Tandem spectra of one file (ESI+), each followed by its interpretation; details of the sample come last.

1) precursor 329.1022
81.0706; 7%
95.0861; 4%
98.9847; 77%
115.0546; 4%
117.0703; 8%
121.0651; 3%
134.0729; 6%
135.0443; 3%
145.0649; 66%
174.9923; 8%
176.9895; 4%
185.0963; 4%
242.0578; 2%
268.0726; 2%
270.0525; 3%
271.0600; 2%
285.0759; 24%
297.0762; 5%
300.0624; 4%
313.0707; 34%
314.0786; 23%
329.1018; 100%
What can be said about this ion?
Ion formula probably C18H17O6+. Class: Flavonoids. (p = 0.86). Energy setting: 27.5.
Fragment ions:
- 81.0706 = C6H9+
- 95.0861 = C7H11+
- 115.0546 = C9H7+
- 117.0703 = C9H9+
- 121.0651 = C8H9O+
- 135.0443 = C8H7O2+ loss of C10H10O4
- 145.0649 = C10H9O+ loss of C8H8O5
- 185.0963 = C13H13O+ loss of C5H4O5
- 285.0759 = C16H13O5+ loss of C2H4O
- 297.0762 = C17H13O5+ loss of CH4O
- 313.0707 = C17H13O6+ loss of CH4
- 314.0786 = C17H14O6+•
- 329.1018 = C18H17O6+ precursor

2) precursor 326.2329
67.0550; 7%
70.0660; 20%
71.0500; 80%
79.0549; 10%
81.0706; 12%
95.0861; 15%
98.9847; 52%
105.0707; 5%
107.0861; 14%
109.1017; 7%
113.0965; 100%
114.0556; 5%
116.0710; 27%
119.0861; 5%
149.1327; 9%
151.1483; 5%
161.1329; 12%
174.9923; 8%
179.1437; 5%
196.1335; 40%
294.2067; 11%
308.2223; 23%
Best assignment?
Ion C18H32NO4+, likely [M+H]+ of C18H31NO4; structure open. (p = 0.84). Energy setting: 27.5.
Fragment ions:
- 67.0550 = C5H7+
- 70.0660 = C4H8N+
- 71.0500 = C4H7O+
- 79.0549 = C6H7+
- 81.0706 = C6H9+
- 95.0861 = C7H11+
- 105.0707 = C8H9+
- 107.0861 = C8H11+
- 109.1017 = C8H13+
- 113.0965 = C7H13O+
- 114.0556 = C5H8NO2+
- 116.0710 = C5H10NO2+
- 119.0861 = C9H11+
- 149.1327 = C11H17+ loss of C7H15NO4
- 151.1483 = C11H19+ loss of C7H13NO4
- 161.1329 = C12H17+ loss of C6H15NO4
- 179.1437 = C12H19O+ loss of C6H13NO3
- 196.1335 = C11H18NO2+ loss of C7H14O2
- 294.2067 = C17H28NO3+ loss of CH4O
- 308.2223 = C18H30NO3+ loss of H2O

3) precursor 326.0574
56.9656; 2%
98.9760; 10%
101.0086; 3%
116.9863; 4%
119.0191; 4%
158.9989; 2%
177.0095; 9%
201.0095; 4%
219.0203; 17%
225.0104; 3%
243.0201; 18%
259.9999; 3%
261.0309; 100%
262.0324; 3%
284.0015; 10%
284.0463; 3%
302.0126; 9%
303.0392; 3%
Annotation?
Tentative formulas, best first: C14H13N3NaO3S+ (score 0.09, explains 63%). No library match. Energy setting: 27.5.

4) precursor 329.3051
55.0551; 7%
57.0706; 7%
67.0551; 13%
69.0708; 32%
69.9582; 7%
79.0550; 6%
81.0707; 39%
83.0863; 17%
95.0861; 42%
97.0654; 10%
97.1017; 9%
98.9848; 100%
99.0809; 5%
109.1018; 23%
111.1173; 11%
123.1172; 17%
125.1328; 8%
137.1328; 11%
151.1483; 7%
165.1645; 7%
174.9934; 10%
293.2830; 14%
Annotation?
Ion C20H41O3+, likely [M+H]+ of C20H40O3; structure open. (p = 0.78). Energy setting: 27.5.
Fragment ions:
- 55.0551 = C4H7+
- 57.0706 = C4H9+
- 67.0551 = C5H7+
- 69.0708 = C5H9+
- 79.0550 = C6H7+
- 81.0707 = C6H9+
- 83.0863 = C6H11+
- 95.0861 = C7H11+
- 97.0654 = C6H9O+
- 97.1017 = C7H13+
- 99.0809 = C6H11O+
- 109.1018 = C8H13+
- 111.1173 = C8H15+
- 123.1172 = C9H15+
- 125.1328 = C9H17+
- 137.1328 = C10H17+ loss of C10H24O3
- 151.1483 = C11H19+ loss of C9H22O3
- 165.1645 = C12H21+ loss of C8H20O3

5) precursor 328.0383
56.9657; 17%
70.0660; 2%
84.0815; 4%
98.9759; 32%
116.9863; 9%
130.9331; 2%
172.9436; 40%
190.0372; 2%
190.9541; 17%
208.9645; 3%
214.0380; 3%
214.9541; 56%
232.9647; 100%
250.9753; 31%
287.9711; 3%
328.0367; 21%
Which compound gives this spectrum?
Reads as inorganic or metal-containing ion. (p = 0.80). Energy setting: 27.5.

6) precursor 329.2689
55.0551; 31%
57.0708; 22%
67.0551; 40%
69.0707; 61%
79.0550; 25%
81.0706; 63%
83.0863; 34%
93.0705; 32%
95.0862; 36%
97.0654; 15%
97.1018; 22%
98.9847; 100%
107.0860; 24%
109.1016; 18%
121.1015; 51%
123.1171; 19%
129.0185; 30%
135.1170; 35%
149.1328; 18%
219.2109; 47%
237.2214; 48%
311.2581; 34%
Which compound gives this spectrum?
Ion formula C19H37O4+; adduct and structure open. Class: Glycerolipids. (p = 1.00). Energy setting: 27.5.
Fragment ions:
- 55.0551 = C4H7+
- 57.0708 = C4H9+
- 67.0551 = C5H7+
- 69.0707 = C5H9+
- 79.0550 = C6H7+
- 81.0706 = C6H9+
- 83.0863 = C6H11+
- 93.0705 = C7H9+
- 95.0862 = C7H11+
- 97.0654 = C6H9O+
- 97.1018 = C7H13+
- 107.0860 = C8H11+
- 109.1016 = C8H13+
- 121.1015 = C9H13+
- 123.1171 = C9H15+
- 135.1170 = C10H15+ loss of C9H22O4
- 149.1328 = C11H17+ loss of C8H20O4
- 219.2109 = C16H27+ loss of C3H10O4
- 237.2214 = C16H29O+ loss of C3H8O3
- 311.2581 = C19H35O3+ loss of H2O

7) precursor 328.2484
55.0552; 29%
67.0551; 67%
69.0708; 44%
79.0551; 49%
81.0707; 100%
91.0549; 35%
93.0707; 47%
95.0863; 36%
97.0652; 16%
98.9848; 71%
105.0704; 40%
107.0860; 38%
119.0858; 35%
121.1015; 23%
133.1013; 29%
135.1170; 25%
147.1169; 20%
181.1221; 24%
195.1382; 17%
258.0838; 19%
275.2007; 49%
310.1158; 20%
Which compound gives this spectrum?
Ion C18H34NO4+, likely [M+NH4]+ of C18H30O4; structure open. (p = 0.87). Energy setting: 27.5.
Fragment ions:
- 55.0552 = C4H7+
- 67.0551 = C5H7+
- 69.0708 = C5H9+
- 79.0551 = C6H7+
- 81.0707 = C6H9+
- 91.0549 = C7H7+
- 93.0707 = C7H9+
- 95.0863 = C7H11+
- 97.0652 = C6H9O+
- 105.0704 = C8H9+
- 107.0860 = C8H11+
- 119.0858 = C9H11+
- 121.1015 = C9H13+
- 133.1013 = C10H13+ loss of C8H21NO4
- 135.1170 = C10H15+ loss of C8H19NO4
- 147.1169 = C11H15+ loss of C7H19NO4
- 181.1221 = C11H17O2+ loss of C7H17NO2
- 195.1382 = C12H19O2+ loss of C6H15NO2
- 275.2007 = C18H27O2+ loss of 2 H2O + NH3

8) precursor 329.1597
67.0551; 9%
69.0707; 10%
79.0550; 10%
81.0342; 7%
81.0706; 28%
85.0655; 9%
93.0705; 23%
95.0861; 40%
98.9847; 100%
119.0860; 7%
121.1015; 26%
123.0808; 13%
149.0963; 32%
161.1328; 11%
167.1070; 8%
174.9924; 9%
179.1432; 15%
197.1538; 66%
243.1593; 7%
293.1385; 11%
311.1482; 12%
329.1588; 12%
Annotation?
Ion C16H25O7+, likely [M+H]+ of C16H24O7; structure open. (p = 0.94). Energy setting: 27.5.
Fragment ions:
- 67.0551 = C5H7+
- 69.0707 = C5H9+
- 79.0550 = C6H7+
- 81.0342 = C5H5O+
- 81.0706 = C6H9+
- 85.0655 = C5H9O+
- 93.0705 = C7H9+
- 95.0861 = C7H11+
- 119.0860 = C9H11+
- 121.1015 = C9H13+
- 123.0808 = C8H11O+
- 149.0963 = C10H13O+ loss of C6H12O6
- 161.1328 = C12H17+ loss of C4H8O7
- 167.1070 = C10H15O2+ loss of C6H10O5
- 179.1432 = C12H19O+ loss of C4H6O6
- 197.1538 = C12H21O2+ loss of C4H4O5
- 243.1593 = C13H23O4+ loss of C3H2O3
- 293.1385 = C16H21O5+ loss of 2 H2O
- 329.1588 = C16H25O7+ precursor

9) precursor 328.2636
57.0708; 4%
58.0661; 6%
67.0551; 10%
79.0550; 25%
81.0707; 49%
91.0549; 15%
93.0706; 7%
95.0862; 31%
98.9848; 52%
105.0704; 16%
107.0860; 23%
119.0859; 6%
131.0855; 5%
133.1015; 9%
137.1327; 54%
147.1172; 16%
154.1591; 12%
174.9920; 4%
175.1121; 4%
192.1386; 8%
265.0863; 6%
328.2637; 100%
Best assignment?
Ion formula probably C22H34NO+. (p = 0.83). Energy setting: 27.5.
Ranked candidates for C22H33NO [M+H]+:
- 7% CC12CCC3C(CCC4CC(O)CCC43C)C1CCC2C=CC#N
- 6% [C-]#[N+]C=C1CCC2C3CCC4CC(C)C(O)CC4(C)C3CCC12C
- 87% none of these
Fragment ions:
- 57.0708 = C4H9+
- 58.0661 = C3H8N+
- 67.0551 = C5H7+
- 79.0550 = C6H7+
- 81.0707 = C6H9+
- 91.0549 = C7H7+
- 93.0706 = C7H9+
- 95.0862 = C7H11+
- 105.0704 = C8H9+
- 107.0860 = C8H11+
- 119.0859 = C9H11+
- 131.0855 = C10H11+ loss of C12H23NO
- 133.1015 = C10H13+ loss of C12H21NO
- 137.1327 = C10H17+ loss of C12H17NO
- 147.1172 = C11H15+ loss of C11H19NO
- 154.1591 = C10H20N+ loss of C12H14O
- 175.1121 = C12H15O+ loss of C10H19N
- 192.1386 = C12H18NO+ loss of C10H16
- 328.2637 = C22H34NO+ precursor

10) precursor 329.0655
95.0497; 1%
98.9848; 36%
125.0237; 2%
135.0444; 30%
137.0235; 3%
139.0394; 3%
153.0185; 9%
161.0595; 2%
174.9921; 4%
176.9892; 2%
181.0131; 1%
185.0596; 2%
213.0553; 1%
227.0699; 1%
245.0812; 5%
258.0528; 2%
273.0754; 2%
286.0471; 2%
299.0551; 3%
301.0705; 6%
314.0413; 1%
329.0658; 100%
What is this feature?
Ion C17H13O7+, likely [M+H]+ of C17H12O7; structure open. (p = 0.85). Energy setting: 27.5.
Fragment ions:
- 125.0237 = C6H5O3+
- 135.0444 = C8H7O2+ loss of C9H6O5
- 137.0235 = C7H5O3+ loss of C10H8O4
- 139.0394 = C7H7O3+ loss of C10H6O4
- 153.0185 = C7H5O4+ loss of C10H8O3
- 161.0595 = C10H9O2+ loss of C7H4O5
- 185.0596 = C12H9O2+ loss of C5H4O5
- 245.0812 = C14H13O4+ loss of C3O3
- 299.0551 = C16H11O6+ loss of CH2O
- 301.0705 = C16H13O6+ loss of CO
- 329.0658 = C17H13O7+ precursor

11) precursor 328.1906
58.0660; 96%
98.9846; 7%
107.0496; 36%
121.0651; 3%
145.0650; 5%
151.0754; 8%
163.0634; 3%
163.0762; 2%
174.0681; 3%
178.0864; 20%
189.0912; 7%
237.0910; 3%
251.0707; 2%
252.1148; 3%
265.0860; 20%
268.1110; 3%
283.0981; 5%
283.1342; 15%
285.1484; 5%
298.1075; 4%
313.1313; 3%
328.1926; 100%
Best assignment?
[M]+ of C20H26NO3; a weak lead is COc1ccc(CC2c3cc(O)c(OC)cc3CC[N+]2(C)C)cc1 or something close to it. Class: Isoquinolines and derivatives. (p = 0.60). Energy setting: 27.5.
Fragment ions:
- 58.0660 = C3H8N+
- 107.0496 = C7H7O+
- 145.0650 = C10H9O+ loss of C10H17NO2
- 151.0754 = C9H11O2+ loss of C11H15NO
- 178.0864 = C10H12NO2+ loss of C10H14O
- 189.0912 = C12H13O2+ loss of C8H13NO
- 283.1342 = C18H19O3+ loss of C2H7N
- 285.1484 = C18H21O3+ loss of C2H5N
- 328.1926 = C20H26NO3+ precursor

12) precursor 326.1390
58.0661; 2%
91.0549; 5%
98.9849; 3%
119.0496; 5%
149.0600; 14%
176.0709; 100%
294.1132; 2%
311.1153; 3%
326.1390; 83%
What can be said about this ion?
[M+H]+ of C19H19NO4; a weak lead is Nandinine, COc1ccc2c(c1O)CN1CCc3cc4c(cc3C1C2)OCO4 or something close to it. Class: Protoberberine alkaloids and derivatives. (p = 0.69). Energy setting: 27.5.
Ranked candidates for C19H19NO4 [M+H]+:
- 30% COc1c(O)ccc2c1CN1CCc3cc4c(cc3C1C2)OCO4
- 26% Nandinine, COc1ccc2c(c1O)CN1CCc3cc4c(cc3C1C2)OCO4
- 4% COc1cc2c(cc1O)CC1c3cc4c(cc3CCN1C2)OCO4
- 40% none of these
Fragment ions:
- 91.0549 = C7H7+
- 119.0496 = C8H7O+
- 149.0600 = C9H9O2+ loss of C10H11NO2
- 176.0709 = C10H10NO2+ loss of C9H10O2
- 326.1390 = C19H20NO4+ precursor

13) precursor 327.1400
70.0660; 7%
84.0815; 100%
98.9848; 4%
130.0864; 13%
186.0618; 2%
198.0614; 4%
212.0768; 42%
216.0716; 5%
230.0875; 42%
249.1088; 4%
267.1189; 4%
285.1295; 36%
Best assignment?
Mass differences fit C2H2O to 285.1295. Fragments with one fitting formula: 130.0864 C6H12NO2+, 84.0815 C5H10N+. No formula scored well. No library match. Energy setting: 27.5.

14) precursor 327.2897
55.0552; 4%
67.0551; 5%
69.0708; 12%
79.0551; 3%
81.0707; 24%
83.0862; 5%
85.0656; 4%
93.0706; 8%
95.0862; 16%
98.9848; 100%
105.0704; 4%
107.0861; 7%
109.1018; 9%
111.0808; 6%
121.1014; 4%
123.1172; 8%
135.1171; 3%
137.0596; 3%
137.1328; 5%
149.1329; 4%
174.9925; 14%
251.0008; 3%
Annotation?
Ion C20H39O3+, likely [M+H]+ of C20H38O3; structure open. Much of the strong signal is not assigned to this ion. Energy setting: 27.5.

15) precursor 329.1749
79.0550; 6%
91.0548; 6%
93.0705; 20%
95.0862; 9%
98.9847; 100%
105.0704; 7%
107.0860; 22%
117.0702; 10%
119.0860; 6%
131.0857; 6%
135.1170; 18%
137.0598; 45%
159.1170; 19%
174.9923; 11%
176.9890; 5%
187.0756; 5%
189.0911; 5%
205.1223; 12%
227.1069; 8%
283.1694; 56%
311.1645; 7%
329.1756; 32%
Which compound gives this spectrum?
Ion C20H25O4+, likely [M+H]+ of C20H24O4; structure open. (p = 0.72). Energy setting: 27.5.
Fragment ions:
- 79.0550 = C6H7+
- 91.0548 = C7H7+
- 93.0705 = C7H9+
- 95.0862 = C7H11+
- 105.0704 = C8H9+
- 107.0860 = C8H11+
- 117.0702 = C9H9+
- 119.0860 = C9H11+
- 131.0857 = C10H11+ loss of C10H14O4
- 135.1170 = C10H15+ loss of C10H10O4
- 137.0598 = C8H9O2+ loss of C12H16O2
- 159.1170 = C12H15+ loss of C8H10O4
- 187.0756 = C12H11O2+ loss of C8H14O2
- 189.0911 = C12H13O2+ loss of C8H12O2
- 205.1223 = C13H17O2+ loss of C7H8O2
- 227.1069 = C15H15O2+ loss of C5H10O2
- 283.1694 = C19H23O2+ loss of CH2O2
- 311.1645 = C20H23O3+ loss of H2O
- 329.1756 = C20H25O4+ precursor

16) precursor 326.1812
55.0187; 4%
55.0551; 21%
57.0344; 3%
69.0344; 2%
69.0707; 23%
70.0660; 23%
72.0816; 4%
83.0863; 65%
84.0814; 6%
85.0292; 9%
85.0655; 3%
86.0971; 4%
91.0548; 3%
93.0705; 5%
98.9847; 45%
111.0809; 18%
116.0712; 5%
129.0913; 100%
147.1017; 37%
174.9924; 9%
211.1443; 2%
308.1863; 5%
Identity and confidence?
Ion formula probably C13H28NO8+. The call may need more than this one scan. (p = 0.67). Energy setting: 27.5.
Ranked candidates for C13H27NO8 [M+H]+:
- 28% NC(=O)OCCOCCOCCOCCOCCOCCO
- 72% none of these
Fragment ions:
- 55.0551 = C4H7+
- 69.0707 = C5H9+
- 70.0660 = C4H8N+
- 83.0863 = C6H11+
- 84.0814 = C5H10N+
- 85.0292 = C4H5O2+
- 93.0705 = C7H9+
- 111.0809 = C7H11O+
- 116.0712 = C5H10NO2+
- 129.0913 = C7H13O2+ loss of C6H15NO6
- 147.1017 = C7H15O3+ loss of C6H13NO5

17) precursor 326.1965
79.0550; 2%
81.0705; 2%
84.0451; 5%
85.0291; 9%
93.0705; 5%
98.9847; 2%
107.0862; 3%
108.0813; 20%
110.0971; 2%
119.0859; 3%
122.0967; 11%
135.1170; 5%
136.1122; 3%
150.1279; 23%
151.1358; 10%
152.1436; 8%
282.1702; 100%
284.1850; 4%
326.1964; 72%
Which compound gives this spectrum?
Ion formula probably C17H28NO5+. The call may need more than this one scan. (p = 0.58). Energy setting: 27.5.
Fragment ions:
- 84.0451 = C4H6NO+
- 85.0291 = C4H5O2+
- 93.0705 = C7H9+
- 108.0813 = C7H10N+
- 122.0967 = C8H12N+
- 135.1170 = C10H15+ loss of C7H13NO5
- 150.1279 = C10H16N+ loss of C7H12O5
- 152.1436 = C10H18N+ loss of C7H10O5
- 282.1702 = C15H24NO4+ loss of C2H4O
- 326.1964 = C17H28NO5+ precursor

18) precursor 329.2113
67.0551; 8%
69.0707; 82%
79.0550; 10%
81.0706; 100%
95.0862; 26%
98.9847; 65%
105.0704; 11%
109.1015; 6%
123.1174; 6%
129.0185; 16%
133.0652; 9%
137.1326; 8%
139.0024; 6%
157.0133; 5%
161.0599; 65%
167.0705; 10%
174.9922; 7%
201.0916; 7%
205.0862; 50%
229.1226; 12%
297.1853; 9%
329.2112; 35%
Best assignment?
Ion C21H29O3+, likely [M+H]+ of C21H28O3; structure open. (p = 0.76). Energy setting: 27.5.
Ranked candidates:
- 8% COc1cc(C=CC(C)=O)ccc1OCC=C(C)CCC=C(C)C as [M+H]+
- 5% COc1cc(C=CCO)cc(OC)c1OCC=C(C)CCC=C(C)C as [M+H-H2O]+
- 3% COc1cc(C=CC=O)cc(C)c1OCC=C(C)CCC=C(C)C as [M+H]+
- 84% none of these
Fragment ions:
- 67.0551 = C5H7+
- 69.0707 = C5H9+
- 79.0550 = C6H7+
- 81.0706 = C6H9+
- 95.0862 = C7H11+
- 105.0704 = C8H9+
- 109.1015 = C8H13+
- 123.1174 = C9H15+
- 133.0652 = C9H9O+ loss of C12H20O2
- 137.1326 = C10H17+ loss of C11H12O3
- 161.0599 = C10H9O2+ loss of C11H20O
- 167.0705 = C9H11O3+ loss of C12H18
- 201.0916 = C13H13O2+ loss of C8H16O
- 205.0862 = C12H13O3+ loss of C9H16
- 229.1226 = C15H17O2+ loss of C6H12O
- 297.1853 = C20H25O2+ loss of CH4O
- 329.2112 = C21H29O3+ precursor

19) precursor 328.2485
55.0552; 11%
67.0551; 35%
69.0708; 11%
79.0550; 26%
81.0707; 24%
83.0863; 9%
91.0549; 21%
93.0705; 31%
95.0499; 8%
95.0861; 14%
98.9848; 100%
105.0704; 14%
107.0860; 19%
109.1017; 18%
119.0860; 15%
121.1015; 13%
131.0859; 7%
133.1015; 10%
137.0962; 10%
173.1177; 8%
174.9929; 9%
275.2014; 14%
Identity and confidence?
Ion C18H34NO4+, likely [M+NH4]+ of C18H30O4; structure open. (p = 0.87). Energy setting: 27.5.
Fragment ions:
- 55.0552 = C4H7+
- 67.0551 = C5H7+
- 69.0708 = C5H9+
- 79.0550 = C6H7+
- 81.0707 = C6H9+
- 83.0863 = C6H11+
- 91.0549 = C7H7+
- 93.0705 = C7H9+
- 95.0499 = C6H7O+
- 95.0861 = C7H11+
- 105.0704 = C8H9+
- 107.0860 = C8H11+
- 109.1017 = C8H13+
- 119.0860 = C9H11+
- 121.1015 = C9H13+
- 131.0859 = C10H11+ loss of C8H23NO4
- 133.1015 = C10H13+ loss of C8H21NO4
- 137.0962 = C9H13O+ loss of C9H21NO3
- 173.1177 = C9H17O3+ loss of C9H17NO
- 275.2014 = C18H27O2+ loss of 2 H2O + NH3

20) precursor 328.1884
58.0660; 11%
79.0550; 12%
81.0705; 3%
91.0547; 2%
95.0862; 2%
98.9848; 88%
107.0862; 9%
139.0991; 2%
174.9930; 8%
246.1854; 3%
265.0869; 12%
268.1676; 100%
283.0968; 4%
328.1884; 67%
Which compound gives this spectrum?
Ion formula probably C18H27NNaO3+. (p = 0.59). Energy setting: 27.5.
Fragment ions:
- 58.0660 = C3H8N+
- 79.0550 = C6H7+
- 107.0862 = C8H11+
- 268.1676 = C16H23NNaO+ loss of C2H4O2
- 328.1884 = C18H27NNaO3+ precursor

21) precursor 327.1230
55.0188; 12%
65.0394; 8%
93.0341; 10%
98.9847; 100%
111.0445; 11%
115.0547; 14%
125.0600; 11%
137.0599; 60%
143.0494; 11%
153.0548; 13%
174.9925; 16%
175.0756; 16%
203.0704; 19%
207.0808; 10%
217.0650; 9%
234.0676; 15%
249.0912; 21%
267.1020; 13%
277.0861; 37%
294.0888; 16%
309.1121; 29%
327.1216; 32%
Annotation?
Ion formula C19H19O5+; adduct and structure open. (p = 1.00). Energy setting: 27.5.
Fragment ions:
- 55.0188 = C3H3O+
- 65.0394 = C5H5+
- 93.0341 = C6H5O+
- 111.0445 = C6H7O2+
- 115.0547 = C9H7+
- 125.0600 = C7H9O2+
- 137.0599 = C8H9O2+ loss of C11H10O3
- 143.0494 = C10H7O+ loss of C9H12O4
- 153.0548 = C8H9O3+ loss of C11H10O2
- 175.0756 = C11H11O2+ loss of C8H8O3
- 203.0704 = C12H11O3+ loss of C7H8O2
- 207.0808 = C15H11O+ loss of C4H8O4
- 217.0650 = C16H9O+ loss of C3H10O4
- 234.0676 = C16H10O2+•
- 249.0912 = C17H13O2+ loss of C2H6O3
- 267.1020 = C17H15O3+ loss of C2H4O2
- 277.0861 = C18H13O3+ loss of CH6O2
- 294.0888 = C18H14O4+•
- 309.1121 = C19H17O4+ loss of H2O
- 327.1216 = C19H19O5+ precursor

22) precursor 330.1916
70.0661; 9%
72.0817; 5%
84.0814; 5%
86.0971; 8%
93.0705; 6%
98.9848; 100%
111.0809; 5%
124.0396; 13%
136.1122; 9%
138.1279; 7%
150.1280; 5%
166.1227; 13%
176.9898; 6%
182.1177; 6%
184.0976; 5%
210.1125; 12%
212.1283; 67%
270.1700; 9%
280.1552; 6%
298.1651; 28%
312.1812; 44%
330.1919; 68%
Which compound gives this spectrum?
Ion C16H28NO6+, likely [M+H]+ of C16H27NO6; structure open. (p = 0.77). Energy setting: 27.5.
Fragment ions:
- 70.0661 = C4H8N+
- 72.0817 = C4H10N+
- 84.0814 = C5H10N+
- 86.0971 = C5H12N+
- 93.0705 = C7H9+
- 111.0809 = C7H11O+
- 124.0396 = C6H6NO2+
- 136.1122 = C9H14N+ loss of C7H14O6
- 138.1279 = C9H16N+ loss of C7H12O6
- 150.1280 = C10H16N+ loss of C6H12O6
- 166.1227 = C10H16NO+ loss of C6H12O5
- 182.1177 = C10H16NO2+ loss of C6H12O4
- 184.0976 = C9H14NO3+ loss of C7H14O3
- 210.1125 = C11H16NO3+ loss of C5H12O3
- 212.1283 = C11H18NO3+ loss of C5H10O3
- 270.1700 = C14H24NO4+ loss of C2H4O2
- 280.1552 = C15H22NO4+ loss of CH6O2
- 298.1651 = C15H24NO5+ loss of CH4O
- 312.1812 = C16H26NO5+ loss of H2O
- 330.1919 = C16H28NO6+ precursor

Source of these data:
Organism listed for the study: Zanthoxylum armatum
Instrument: Q Exactive
Dataset: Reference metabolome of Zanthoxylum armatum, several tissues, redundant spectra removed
